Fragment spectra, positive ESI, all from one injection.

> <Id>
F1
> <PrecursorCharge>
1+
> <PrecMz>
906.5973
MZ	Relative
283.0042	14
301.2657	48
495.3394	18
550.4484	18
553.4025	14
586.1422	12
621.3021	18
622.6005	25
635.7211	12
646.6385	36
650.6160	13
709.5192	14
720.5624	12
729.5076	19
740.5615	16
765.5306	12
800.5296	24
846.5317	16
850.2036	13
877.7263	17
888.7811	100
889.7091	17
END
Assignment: Best ion formula, uncertain: C47H89NO13P+. This ion alone may not settle the call. RT = 28.2 min

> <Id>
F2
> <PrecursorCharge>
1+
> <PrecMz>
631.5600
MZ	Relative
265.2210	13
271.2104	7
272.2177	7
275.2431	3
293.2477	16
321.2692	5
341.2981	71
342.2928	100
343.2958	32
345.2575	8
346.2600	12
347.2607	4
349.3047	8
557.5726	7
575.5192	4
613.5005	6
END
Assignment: Ion formula C41H75O4+; adduct and structure open. A better scan would help confirm this. RT = 28.2 min

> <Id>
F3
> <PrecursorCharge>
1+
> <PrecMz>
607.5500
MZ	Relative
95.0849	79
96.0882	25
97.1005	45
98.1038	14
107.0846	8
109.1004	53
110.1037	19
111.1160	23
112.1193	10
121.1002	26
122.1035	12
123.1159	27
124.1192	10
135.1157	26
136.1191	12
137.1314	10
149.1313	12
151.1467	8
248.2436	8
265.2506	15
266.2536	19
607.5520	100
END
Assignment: Fragments with one fitting formula: 151.1467 C11H19+, 149.1313 C11H17+, 137.1314 C10H17+, 135.1157 C10H15+, 123.1159 C9H15+, 121.1002 C9H13+, 111.1160 C8H15+, 109.1004 C8H13+, 107.0846 C8H11+, 97.1005 C7H13+, 95.0849 C7H11+. RT = 28.2 min

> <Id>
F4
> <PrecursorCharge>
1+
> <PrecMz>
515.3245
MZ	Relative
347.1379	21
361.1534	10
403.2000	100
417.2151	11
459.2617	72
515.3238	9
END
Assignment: Ion C31H48O4P+, likely [M+H]+ of C31H47O4P; structure open. RT = 28.3 min.
Peaks: m/z 347.1379 C19H24O4P+; m/z 361.1534 C20H26O4P+; m/z 403.2000 C23H32O4P+; m/z 417.2151 C24H34O4P+ (loss of C7H14); m/z 459.2617 C27H40O4P+ (loss of C4H8); m/z 515.3238 precursor

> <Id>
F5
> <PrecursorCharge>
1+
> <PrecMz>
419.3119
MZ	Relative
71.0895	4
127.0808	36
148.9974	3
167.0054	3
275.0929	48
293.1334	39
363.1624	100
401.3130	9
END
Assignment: Ion formula C26H43O4+; adduct and structure open. A better scan would help confirm this. Some main peaks are unassigned, so the spectrum may be mixed. RT = 28.3 min

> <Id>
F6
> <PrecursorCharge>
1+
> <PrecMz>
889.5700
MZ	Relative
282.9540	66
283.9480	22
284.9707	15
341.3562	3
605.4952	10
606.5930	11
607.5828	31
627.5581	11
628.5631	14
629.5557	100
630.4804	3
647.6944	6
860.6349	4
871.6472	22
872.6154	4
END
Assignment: Best ion formula, uncertain: C47H86O13P+. A better scan would help confirm this. RT = 28.4 min

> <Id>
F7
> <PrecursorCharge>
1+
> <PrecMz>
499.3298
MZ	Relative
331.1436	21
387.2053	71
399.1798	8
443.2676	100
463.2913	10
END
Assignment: Neutral losses: C4H8 to 443.2676. Candidate ion formulas, none certain: C31H48O3P+ 0.11. RT = 28.4 min

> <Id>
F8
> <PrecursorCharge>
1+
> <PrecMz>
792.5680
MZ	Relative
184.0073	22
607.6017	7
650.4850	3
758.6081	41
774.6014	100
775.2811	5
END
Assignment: Best ion formula, uncertain: C42H83NO10P+. A better scan would help confirm this. Some main peaks are unassigned, so the spectrum may be mixed. RT = 28.5 min

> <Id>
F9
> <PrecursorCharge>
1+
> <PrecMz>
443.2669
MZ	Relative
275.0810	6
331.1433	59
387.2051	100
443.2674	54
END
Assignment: Best ion formula, uncertain: C27H40O3P+. Likely class: Benzene and substituted derivatives. RT = 28.5 min.
Peaks: m/z 275.0810 C15H16O3P+; m/z 331.1433 C19H24O3P+; m/z 387.2051 C23H32O3P+ (loss of C4H8); m/z 443.2674 precursor

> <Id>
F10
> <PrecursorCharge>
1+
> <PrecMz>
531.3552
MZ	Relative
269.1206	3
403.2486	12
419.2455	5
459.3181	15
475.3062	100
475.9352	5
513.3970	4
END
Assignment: Best ion formula, uncertain: C32H52O4P+. A better scan would help confirm this. Some main peaks are unassigned, so the spectrum may be mixed. RT = 28.5 min

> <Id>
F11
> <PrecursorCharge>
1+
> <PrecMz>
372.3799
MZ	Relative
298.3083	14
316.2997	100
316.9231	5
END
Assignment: Ion formula C23H50NO2+; adduct and structure open. A better scan would help confirm this. Some main peaks are unassigned, so the spectrum may be mixed. RT = 28.5 min

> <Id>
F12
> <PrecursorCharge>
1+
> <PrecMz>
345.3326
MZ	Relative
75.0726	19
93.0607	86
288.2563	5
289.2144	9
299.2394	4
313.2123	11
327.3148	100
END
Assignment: Best ion formula, uncertain: C21H45O3+. A better scan would help confirm this. Some main peaks are unassigned, so the spectrum may be mixed. RT = 28.7 min

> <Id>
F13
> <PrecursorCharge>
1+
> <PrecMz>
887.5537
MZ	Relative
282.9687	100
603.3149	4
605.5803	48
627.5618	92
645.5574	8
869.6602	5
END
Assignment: Best ion formula, uncertain: C45H85NaO13P+. A better scan would help confirm this. RT = 28.8 min.
Peaks: m/z 627.5618 C40H76NaO3+

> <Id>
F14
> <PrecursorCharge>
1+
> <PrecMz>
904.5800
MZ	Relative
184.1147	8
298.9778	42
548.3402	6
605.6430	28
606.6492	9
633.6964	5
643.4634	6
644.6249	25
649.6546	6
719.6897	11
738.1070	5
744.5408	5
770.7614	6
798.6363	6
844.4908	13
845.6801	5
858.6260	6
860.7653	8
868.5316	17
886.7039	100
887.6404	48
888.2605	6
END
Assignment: Best ion formula, uncertain: C47H87NO13P+. A better scan would help confirm this. Some main peaks are unassigned, so the spectrum may be mixed. RT = 28.8 min

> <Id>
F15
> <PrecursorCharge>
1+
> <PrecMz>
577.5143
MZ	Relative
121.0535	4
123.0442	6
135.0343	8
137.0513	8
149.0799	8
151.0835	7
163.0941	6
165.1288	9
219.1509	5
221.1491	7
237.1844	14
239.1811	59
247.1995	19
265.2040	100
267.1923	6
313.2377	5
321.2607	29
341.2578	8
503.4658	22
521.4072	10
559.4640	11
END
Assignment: Ion formula C37H69O4+; adduct and structure open. A better scan would help confirm this. RT = 28.8 min

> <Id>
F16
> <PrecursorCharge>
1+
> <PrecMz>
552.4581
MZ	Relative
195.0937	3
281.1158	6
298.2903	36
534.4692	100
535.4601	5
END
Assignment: Best ion formula, uncertain: C33H62NO5+. A better scan would help confirm this. RT = 29.0 min

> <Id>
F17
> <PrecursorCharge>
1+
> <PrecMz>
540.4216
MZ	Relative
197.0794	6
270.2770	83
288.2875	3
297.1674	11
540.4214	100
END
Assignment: Best ion formula, uncertain: C31H58NO6+. A better scan would help confirm this. RT = 29.1 min.
Peaks: m/z 197.0794 C10H13O4+; m/z 270.2770 C17H36NO+; m/z 297.1674 C16H25O5+; m/z 540.4214 precursor

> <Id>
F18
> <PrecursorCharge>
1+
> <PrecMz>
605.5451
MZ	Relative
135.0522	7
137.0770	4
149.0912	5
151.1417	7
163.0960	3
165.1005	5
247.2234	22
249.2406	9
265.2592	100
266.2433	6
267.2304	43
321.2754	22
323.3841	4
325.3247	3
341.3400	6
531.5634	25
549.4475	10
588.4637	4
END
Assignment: Best ion formula, uncertain: C39H73O4+. RT = 29.1 min

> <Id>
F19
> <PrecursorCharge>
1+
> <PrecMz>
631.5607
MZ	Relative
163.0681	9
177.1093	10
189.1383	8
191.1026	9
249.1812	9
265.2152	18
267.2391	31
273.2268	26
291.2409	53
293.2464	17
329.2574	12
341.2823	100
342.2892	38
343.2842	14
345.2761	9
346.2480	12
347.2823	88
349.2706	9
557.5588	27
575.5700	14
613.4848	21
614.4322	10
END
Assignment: Best ion formula, uncertain: C41H75O4+. RT = 29.2 min

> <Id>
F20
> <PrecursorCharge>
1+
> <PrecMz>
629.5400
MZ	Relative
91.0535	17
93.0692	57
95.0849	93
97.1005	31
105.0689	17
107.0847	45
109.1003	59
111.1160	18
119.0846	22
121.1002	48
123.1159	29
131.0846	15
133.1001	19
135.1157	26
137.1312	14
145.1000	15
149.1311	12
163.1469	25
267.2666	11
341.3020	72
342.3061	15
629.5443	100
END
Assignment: Candidate ion formulas, none certain: C36H73N2O6+ 0.57. Under C36H73N2O6+: assigned ions: 341.3020 C21H41O3+, 267.2666 C18H35O+, 163.1469 C12H19+, 149.1311 C11H17+, 145.1000 C11H13+, 137.1312 C10H17+, 135.1157 C10H15+, 133.1001 C10H13+, 131.0846 C10H11+, 123.1159 C9H15+, 121.1002 C9H13+, 119.0846 C9H11+, 111.1160 C8H15+, 109.1003 C8H13+, 107.0847 C8H11+, 105.0689 C8H9+, 97.1005 C7H13+, 95.0849 C7H11+, 93.0692 C7H9+, 91.0535 C7H7+. RT = 29.2 min

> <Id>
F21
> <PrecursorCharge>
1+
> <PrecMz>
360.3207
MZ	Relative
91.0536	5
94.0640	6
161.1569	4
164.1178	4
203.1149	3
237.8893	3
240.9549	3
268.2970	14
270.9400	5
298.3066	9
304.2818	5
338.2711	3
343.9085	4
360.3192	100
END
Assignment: Fragments with one fitting formula: 94.0640 C6H8N+, 91.0536 C7H7+. Often a marker: 91.0536 (benzyl or tropylium); isomers are possible. RT = 29.2 min

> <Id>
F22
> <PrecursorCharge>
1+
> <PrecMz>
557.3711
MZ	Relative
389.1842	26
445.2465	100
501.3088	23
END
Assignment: Neutral losses: C4H8 to 501.3088. Candidate ion formulas, none certain: C34H54O4P+ 0.42. RT = 29.3 min

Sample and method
Organism or sample type: Homo sapiens
Acquired on: LTQ Orbitrap Velos
Preparation in this study: Lipids extracted from infected cells; LC-MS on LTQ Orbitrap Velos in positive ionization mode.
Treatment: icSARS-CoV delta ORF6 mutant infection
Dose: MOI 5
Time: 72 h post-infection
Method: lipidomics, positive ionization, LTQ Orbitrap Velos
Material: cells
Strain: 2B4
Study: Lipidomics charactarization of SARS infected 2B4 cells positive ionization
